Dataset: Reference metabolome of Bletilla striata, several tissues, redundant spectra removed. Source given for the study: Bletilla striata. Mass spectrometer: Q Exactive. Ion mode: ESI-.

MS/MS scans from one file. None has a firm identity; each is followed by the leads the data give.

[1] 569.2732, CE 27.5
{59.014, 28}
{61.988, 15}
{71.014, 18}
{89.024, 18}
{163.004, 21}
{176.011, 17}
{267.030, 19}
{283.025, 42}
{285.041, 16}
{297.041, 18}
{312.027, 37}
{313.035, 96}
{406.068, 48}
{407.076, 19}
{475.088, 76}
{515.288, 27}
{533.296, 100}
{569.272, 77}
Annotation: Low-mass fragments fit 89.024 C3H5O3-, 71.014 C3H3O2-, 59.014 C2H3O2-. Commonly read as 89.024 (lactate), though other structures fit. No formula scored well. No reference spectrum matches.

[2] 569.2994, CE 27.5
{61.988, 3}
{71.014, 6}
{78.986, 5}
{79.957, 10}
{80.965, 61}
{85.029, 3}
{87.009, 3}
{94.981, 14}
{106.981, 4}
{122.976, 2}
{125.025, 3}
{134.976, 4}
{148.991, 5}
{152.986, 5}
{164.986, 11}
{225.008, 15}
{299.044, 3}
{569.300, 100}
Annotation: Tentatively the lipid SQMG 17:0 (C26H50O11S, [M-H]-). Estimated probability 0.68.
Peak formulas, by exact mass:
- 569.300 C26H49O11S- (precursor)
- 225.008 C6H9O7S-
- 164.986 C4H5O5S-
- 152.986 C3H5O5S-
- 148.991 C4H5O4S-
- 134.976 C3H3O4S-
- 125.025 C6H5O3-
- 122.976 C2H3O4S-
- 106.981 C2H3O3S-
- 94.981 CH3O3S-
- 87.009 C3H3O3-
- 85.029 C4H5O2-
- 80.965 HO3S-
- 78.986 CH3O2S-
- 71.014 C3H3O2-

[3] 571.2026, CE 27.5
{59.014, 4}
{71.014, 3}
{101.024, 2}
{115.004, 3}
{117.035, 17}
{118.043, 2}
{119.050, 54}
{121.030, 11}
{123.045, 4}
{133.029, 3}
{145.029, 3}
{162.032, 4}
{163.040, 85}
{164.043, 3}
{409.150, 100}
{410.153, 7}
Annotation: C26H35O14-; most likely C26H36O14 as [M-H]-. No structure assigned. Estimated probability 0.99.
Peak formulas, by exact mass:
- 163.040 C9H7O3-
- 121.030 C7H5O2-
- 119.050 C8H7O-
- 117.035 C8H5O-

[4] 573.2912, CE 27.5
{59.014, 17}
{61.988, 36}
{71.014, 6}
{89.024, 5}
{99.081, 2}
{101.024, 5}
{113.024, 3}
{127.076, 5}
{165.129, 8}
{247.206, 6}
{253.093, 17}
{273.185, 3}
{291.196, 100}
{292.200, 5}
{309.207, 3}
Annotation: Ion formula probably C28H45O12-.

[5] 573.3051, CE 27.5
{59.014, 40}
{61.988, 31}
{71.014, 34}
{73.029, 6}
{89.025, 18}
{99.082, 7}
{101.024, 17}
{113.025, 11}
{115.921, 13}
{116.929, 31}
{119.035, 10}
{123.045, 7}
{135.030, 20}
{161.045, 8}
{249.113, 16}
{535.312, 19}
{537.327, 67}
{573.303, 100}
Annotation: Ion formula probably C26H50ClO11-.

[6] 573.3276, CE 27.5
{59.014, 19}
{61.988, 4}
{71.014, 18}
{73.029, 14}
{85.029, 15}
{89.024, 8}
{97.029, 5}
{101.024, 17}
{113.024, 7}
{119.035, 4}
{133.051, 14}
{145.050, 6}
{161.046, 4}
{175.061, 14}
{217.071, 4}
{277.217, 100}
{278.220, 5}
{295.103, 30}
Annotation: Ion formula probably C29H49O11-.

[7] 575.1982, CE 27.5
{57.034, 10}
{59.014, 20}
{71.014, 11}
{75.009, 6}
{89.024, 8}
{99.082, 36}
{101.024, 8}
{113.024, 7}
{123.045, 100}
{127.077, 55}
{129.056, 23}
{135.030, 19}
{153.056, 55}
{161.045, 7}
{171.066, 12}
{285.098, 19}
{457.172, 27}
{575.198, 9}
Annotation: Ion formula probably C25H35O15-. Estimated probability 0.51.
Peak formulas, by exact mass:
- 575.198 C25H35O15- (precursor)
- 457.172 C21H29O11- (C4H6O4 lost)
- 285.098 C13H17O7-
- 171.066 C8H11O4-
- 161.045 C6H9O5-
- 153.056 C8H9O3-
- 135.030 C4H7O5-
- 129.056 C6H9O3-
- 127.077 C7H11O2-
- 123.045 C7H7O2-
- 113.024 C5H5O3-
- 101.024 C4H5O3-
- 99.082 C6H11O-
- 89.024 C3H5O3-
- 75.009 C2H3O3-
- 71.014 C3H3O2-
- 59.014 C2H3O2-
- 57.034 C3H5O-

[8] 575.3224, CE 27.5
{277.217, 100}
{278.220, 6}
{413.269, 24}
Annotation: Ion formula C32H47O9-; adduct and structure open.

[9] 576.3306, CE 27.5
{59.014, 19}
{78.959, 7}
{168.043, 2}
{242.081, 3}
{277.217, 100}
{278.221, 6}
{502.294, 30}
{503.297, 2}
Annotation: Ion formula probably C28H51NO9P-.

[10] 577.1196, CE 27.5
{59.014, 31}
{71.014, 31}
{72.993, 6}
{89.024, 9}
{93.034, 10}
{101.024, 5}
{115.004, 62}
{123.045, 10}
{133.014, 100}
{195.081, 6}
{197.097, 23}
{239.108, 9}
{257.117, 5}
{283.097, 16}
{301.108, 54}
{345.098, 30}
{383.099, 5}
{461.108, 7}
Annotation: Low-mass fragments fit 123.045 C7H7O2-, 115.004 C4H3O4-, 101.024 C4H5O3-, 93.034 C6H5O-, 89.024 C3H5O3-, 72.993 C2HO3-, 71.014 C3H3O2-, 59.014 C2H3O2-. No formula scored well. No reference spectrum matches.

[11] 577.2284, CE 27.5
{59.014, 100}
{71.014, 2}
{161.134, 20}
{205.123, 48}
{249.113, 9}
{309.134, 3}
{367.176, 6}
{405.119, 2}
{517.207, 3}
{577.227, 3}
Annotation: C29H37O12-; most likely C29H38O12 as [M-H]-. No structure assigned. Estimated probability 0.90.
Peak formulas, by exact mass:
- 577.227 C29H37O12- (precursor)
- 205.123 C13H17O2-
- 161.134 C12H17-
- 59.014 C2H3O2-

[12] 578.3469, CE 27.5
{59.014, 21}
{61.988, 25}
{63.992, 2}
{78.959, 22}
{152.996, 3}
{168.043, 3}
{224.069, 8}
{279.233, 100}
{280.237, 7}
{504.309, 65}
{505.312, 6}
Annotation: Ion formula probably C28H53NO9P-.

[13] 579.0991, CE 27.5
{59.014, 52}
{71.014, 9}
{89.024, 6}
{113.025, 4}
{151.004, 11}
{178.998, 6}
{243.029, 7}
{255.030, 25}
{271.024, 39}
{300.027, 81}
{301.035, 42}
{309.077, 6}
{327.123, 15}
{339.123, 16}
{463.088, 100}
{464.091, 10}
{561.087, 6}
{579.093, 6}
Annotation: C25H23O16-; most likely C25H24O16 as [M-H]-. No structure assigned.

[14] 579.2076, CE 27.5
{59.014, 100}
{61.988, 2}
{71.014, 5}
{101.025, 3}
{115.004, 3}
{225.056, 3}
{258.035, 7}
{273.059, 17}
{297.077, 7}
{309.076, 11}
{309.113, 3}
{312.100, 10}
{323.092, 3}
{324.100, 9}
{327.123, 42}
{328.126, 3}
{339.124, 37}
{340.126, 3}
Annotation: [M+CH3COO]- of C26H32O11; probably Dehydrodiconiferyl alcohol 4-O-beta-D-glucopyranoside, COc1cc(C2Oc3c(OC)cc(C=CCO)cc3C2CO)ccc1OC1OC(CO)C(O)C(O)C1O or a near isomer.

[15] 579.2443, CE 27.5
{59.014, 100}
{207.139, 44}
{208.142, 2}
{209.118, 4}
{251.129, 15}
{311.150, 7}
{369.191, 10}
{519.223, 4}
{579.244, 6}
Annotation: Ion formula probably C29H39O12-. Estimated probability 0.84.
Peak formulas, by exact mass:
- 579.244 C29H39O12- (precursor)
- 207.139 C13H19O2-
- 59.014 C2H3O2-
Ranked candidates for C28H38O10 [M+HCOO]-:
- C=C1C(O)CC(OC(C)=O)C2(C)C(OC(C)=O)C(OC(C)=O)C3=C(C)C(=O)CC(C(OC(C)=O)C12)C3(C)C: 10%
- not listed: 90%
